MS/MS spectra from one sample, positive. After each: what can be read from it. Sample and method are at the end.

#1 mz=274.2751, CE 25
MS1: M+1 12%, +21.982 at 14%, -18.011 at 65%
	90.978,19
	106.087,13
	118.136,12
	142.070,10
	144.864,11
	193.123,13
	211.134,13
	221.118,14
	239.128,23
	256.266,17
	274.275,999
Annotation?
The ion is C16H36NO2+. Eluted at 8.3 min.

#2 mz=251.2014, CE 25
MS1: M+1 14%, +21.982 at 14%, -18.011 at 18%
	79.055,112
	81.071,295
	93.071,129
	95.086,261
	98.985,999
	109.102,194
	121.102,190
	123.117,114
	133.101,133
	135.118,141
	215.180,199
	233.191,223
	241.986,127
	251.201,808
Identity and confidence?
The ion is C16H27O2+. Eluted at 8.4 min.
Assigned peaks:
- 79.055: C6H7+
- 81.071: C6H9+
- 93.071: C7H9+
- 95.086: C7H11+
- 109.102: C8H13+
- 121.102: C9H13+
- 123.117: C9H15+
- 133.101: C10H13+
- 135.118: C10H15+
- 251.201: C16H27O2+ (precursor)

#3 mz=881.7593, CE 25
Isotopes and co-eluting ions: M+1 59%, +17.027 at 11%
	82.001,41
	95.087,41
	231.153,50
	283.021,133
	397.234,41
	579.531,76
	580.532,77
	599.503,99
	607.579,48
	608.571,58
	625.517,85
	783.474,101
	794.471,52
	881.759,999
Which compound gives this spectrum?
The ion is C55H102NaO6+. A better scan would help confirm this. Eluted at 8.3 min.

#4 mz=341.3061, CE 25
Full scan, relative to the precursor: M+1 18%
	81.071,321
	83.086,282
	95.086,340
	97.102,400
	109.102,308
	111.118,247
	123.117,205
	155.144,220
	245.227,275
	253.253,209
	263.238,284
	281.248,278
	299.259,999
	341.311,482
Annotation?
C21H41O3+; most likely C21H40O3 as [M+H]+. No structure assigned. Eluted at 8.2 min.
Assigned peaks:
- 81.071: C6H9+
- 83.086: C6H11+
- 95.086: C7H11+
- 97.102: C7H13+
- 109.102: C8H13+
- 111.118: C8H15+
- 123.117: C9H15+
- 155.144: C10H19O+
- 341.311: C21H41O3+ (precursor)

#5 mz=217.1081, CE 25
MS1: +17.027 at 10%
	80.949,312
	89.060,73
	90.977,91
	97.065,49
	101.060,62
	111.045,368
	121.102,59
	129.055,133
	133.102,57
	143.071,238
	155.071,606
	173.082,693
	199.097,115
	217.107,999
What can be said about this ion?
Losses from the precursor: H2O to 199.097. Ranked ion formulas (unconfirmed): C10H17O5+, score 0.89. Assuming C10H17O5+: fragments: 199.097 C10H15O4+, 173.082 C8H13O4+, 155.071 C8H11O3+, 143.071 C7H11O3+, 129.055 C6H9O3+, 121.102 C9H13+, 111.045 C6H7O2+, 101.060 C5H9O2+, 97.065 C6H9O+, 89.060 C4H9O2+. Eluted at 8.1 min.

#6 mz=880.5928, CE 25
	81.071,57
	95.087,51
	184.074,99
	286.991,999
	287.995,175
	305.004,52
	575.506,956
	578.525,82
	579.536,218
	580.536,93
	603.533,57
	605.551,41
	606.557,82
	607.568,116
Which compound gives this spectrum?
Best ion formula, uncertain: C45H87NO13P+. The call may need more than this one scan. The spectrum may be mixed. Eluted at 8.1 min.

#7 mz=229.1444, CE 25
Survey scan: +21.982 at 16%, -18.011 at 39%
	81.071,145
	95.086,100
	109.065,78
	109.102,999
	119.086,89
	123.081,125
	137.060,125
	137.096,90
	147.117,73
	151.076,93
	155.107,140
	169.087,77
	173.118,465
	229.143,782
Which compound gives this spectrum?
Small ions: 109.102 C8H13+, 95.086 C7H11+, 81.071 C6H9+. Eluted at 8.1 min.

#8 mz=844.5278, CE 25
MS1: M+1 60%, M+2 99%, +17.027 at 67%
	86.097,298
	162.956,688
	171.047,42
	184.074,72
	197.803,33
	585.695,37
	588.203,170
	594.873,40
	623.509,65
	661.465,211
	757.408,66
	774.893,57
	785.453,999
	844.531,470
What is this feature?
Best ion formula, uncertain: C46H80KNO8P+. Another ion of the same compound would help confirm this. Eluted at 8.2 min.
Assigned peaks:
- 86.097: C5H12N+
- 162.956: C2H5KO4P+
- 844.531: C46H80KNO8P+ (precursor)

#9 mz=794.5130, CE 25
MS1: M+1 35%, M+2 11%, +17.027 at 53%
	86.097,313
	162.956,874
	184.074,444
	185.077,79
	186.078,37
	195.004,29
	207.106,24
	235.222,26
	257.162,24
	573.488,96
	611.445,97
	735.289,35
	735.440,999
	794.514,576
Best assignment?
Probably PC 34:3, C42H78NO8P, as [M+K]+. Eluted at 8.2 min.
Assigned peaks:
- 86.097: C5H12N+
- 162.956: C2H5KO4P+
- 735.440: C39H69KO8P+
- 794.514: C42H78KNO8P+ (precursor)

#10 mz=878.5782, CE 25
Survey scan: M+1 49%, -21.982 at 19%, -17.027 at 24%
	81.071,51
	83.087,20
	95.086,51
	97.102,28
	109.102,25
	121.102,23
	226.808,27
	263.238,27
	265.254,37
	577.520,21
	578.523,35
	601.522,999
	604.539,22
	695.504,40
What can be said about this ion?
A weak lead: PI 36:3, C45H81O13P, [M+NH4]+. Eluted at 8.2 min.
Assigned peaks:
- 81.071: C6H9+
- 95.086: C7H11+
- 601.522: C39H69O4+

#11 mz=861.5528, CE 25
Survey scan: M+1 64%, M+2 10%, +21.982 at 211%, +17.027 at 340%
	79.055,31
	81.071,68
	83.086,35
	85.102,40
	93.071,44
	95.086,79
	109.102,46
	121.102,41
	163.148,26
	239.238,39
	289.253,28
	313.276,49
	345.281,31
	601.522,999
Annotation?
The ion is C45H82O13P+. Eluted at 8.3 min.

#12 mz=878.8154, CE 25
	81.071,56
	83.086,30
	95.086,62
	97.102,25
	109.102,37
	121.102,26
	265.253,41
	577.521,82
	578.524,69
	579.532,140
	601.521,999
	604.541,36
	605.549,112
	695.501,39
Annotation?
Best ion formula, uncertain: C55H106NO6+. The selected precursor is its M+2 isotope peak. The spectrum may be mixed. Eluted at 8.2 min.

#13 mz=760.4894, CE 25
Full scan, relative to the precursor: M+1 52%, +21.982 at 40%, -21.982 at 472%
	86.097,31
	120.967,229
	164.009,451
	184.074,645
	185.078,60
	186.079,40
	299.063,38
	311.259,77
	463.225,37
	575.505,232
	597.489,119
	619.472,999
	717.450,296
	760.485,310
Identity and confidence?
The ion is C41H72NNaO8P+. Likely class: Glycerophospholipids. Eluted at 8.3 min.
Assigned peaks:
- 164.009: C2H8NNaO4P+
- 311.259: C17H36NaO3+
- 575.505: C35H68NaO4+
- 717.450: C39H67NaO8P+

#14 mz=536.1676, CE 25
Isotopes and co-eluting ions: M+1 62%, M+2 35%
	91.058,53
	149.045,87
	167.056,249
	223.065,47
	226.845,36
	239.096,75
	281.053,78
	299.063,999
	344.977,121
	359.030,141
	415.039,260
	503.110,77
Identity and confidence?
Reads as siloxane background ion. Eluted at 8.3 min.

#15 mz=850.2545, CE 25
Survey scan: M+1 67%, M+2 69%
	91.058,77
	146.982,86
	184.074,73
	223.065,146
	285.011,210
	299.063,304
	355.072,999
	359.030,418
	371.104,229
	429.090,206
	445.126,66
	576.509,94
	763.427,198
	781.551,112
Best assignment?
Reads as siloxane background ion. Eluted at 8.2 min.

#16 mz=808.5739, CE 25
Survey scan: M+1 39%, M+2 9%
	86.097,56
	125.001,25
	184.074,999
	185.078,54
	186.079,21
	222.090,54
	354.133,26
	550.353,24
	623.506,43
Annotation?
[M+H]+ of C42H82NO11P; a weak lead is CCCCCCCCCCCCCCCC(=O)OCC(COP(=O)([O-])OCC[N+](C)(C)C)OC(=O)CCCCCCCC1OOC(CCCCCCCC)O1 or something close to it. Likely class: Glycerophospholipids. Eluted at 8.4 min.
Assigned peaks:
- 86.097: C5H12N+
- 184.074: C5H15NO4P+
- 222.090: C8H17NO4P+

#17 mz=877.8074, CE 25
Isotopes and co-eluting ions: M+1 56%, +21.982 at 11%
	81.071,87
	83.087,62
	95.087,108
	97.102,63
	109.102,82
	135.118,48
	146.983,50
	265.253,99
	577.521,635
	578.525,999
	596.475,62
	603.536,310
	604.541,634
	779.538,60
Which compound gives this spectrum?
The ion is C55H106NO6+. The selected precursor is its M+1 isotope peak. Eluted at 8.1 min.

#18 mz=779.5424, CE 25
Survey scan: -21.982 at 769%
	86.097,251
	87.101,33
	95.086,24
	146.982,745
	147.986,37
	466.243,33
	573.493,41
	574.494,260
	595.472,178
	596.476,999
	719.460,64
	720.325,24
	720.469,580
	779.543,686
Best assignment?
Probably PC 34:3, C42H78NO8P, as [M+Na]+. The selected precursor is its M+1 isotope peak. Eluted at 8.3 min.

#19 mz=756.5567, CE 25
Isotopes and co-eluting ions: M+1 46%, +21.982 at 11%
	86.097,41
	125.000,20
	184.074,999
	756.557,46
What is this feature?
C42H79NO8P+; most likely C42H78NO8P as [M+H]+. No structure assigned. Likely class: Glycerophospholipids. Eluted at 8.2 min.
Assigned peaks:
- 86.097: C5H12N+
- 184.074: C5H15NO4P+
- 756.557: C42H79NO8P+ (precursor)

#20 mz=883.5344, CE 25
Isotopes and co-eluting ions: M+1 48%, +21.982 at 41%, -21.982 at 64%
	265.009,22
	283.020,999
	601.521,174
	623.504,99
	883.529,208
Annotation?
The ion is C45H81NaO13P+. Eluted at 8.1 min.

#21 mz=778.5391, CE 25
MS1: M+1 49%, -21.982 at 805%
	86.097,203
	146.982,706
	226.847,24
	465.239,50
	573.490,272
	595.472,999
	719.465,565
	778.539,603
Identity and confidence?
Best ion formula, uncertain: C42H78NNaO8P+. Likely class: Glycerophospholipids. Eluted at 8.2 min.
Assigned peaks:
- 86.097: C5H12N+
- 146.982: C2H5NaO4P+
- 719.465: C39H69NaO8P+
- 778.539: C42H78NNaO8P+ (precursor)

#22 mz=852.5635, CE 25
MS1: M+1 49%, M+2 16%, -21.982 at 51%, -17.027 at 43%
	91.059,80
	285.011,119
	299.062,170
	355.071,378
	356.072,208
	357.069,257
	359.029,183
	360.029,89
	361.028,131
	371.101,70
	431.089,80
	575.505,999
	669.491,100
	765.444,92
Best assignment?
Best ion formula, uncertain: C43H83NO13P+. Eluted at 8.1 min.

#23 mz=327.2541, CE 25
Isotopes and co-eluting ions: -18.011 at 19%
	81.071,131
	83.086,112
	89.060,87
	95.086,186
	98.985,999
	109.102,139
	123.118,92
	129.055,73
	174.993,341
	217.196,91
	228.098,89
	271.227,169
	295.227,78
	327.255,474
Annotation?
The ion is C19H35O4+. A better scan would help confirm this. Eluted at 8.2 min.

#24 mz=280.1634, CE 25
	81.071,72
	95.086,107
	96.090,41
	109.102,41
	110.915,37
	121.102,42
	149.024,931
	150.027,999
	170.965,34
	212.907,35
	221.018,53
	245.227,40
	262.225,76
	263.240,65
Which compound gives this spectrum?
The ion is C16H23O4+. Likely class: Benzene and substituted derivatives. The selected precursor is its M+1 isotope peak. Eluted at 8.4 min.

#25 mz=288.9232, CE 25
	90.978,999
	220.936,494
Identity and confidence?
Reads as inorganic or metal-containing ion. Eluted at 8.1 min.

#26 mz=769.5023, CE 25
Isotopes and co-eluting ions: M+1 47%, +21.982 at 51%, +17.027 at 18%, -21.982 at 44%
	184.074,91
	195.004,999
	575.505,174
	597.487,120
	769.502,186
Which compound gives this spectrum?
Best ion formula, uncertain: C40H75NaO10P+. Eluted at 8.4 min.
Assigned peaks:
- 195.004: C3H9NaO6P+
- 575.505: C35H68NaO4+
- 769.502: C40H75NaO10P+ (precursor)

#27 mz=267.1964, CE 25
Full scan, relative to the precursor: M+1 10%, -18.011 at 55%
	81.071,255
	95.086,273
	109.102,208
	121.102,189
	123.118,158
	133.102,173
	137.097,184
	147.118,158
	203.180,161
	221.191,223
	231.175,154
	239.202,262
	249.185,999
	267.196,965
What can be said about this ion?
The ion is C16H27O3+. Eluted at 8.4 min.
Assigned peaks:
- 81.071: C6H9+
- 95.086: C7H11+
- 109.102: C8H13+
- 121.102: C9H13+
- 123.118: C9H15+
- 133.102: C10H13+
- 137.097: C9H13O+
- 147.118: C11H15+
- 203.180: C15H23+
- 221.191: C15H25O+
- 231.175: C16H23O+
- 239.202: C15H27O2+
- 267.196: C16H27O3+ (precursor)

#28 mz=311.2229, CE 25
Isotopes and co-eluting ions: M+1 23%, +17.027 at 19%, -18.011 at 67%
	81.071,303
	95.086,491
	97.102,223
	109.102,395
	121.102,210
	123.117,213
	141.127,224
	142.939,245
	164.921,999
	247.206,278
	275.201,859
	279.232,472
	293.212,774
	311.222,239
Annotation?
The ion is C18H31O4+. Eluted at 8.1 min.
Assigned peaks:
- 81.071: C6H9+
- 95.086: C7H11+
- 97.102: C7H13+
- 109.102: C8H13+
- 121.102: C9H13+
- 123.117: C9H15+
- 293.212: C18H29O3+
- 311.222: C18H31O4+ (precursor)

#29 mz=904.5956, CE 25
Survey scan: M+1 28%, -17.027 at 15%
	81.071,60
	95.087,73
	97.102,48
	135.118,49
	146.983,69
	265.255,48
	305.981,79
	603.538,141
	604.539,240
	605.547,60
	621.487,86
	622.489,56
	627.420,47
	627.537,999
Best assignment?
Best ion formula, uncertain: C47H87NO13P+. Eluted at 8.4 min.

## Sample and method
Organism: Mus musculus
MS platform: Thermo Q Exactive Plus Orbitrap
This injection: treatment: normal diet; genotype: wild type; time: 16 weeks; method: positive mode, reversed phase C18; material: liver; chromatography: Reversed phase; ACQUITY UPLC CSH C18 (100 x 2.1mm,1.7um)
Dataset: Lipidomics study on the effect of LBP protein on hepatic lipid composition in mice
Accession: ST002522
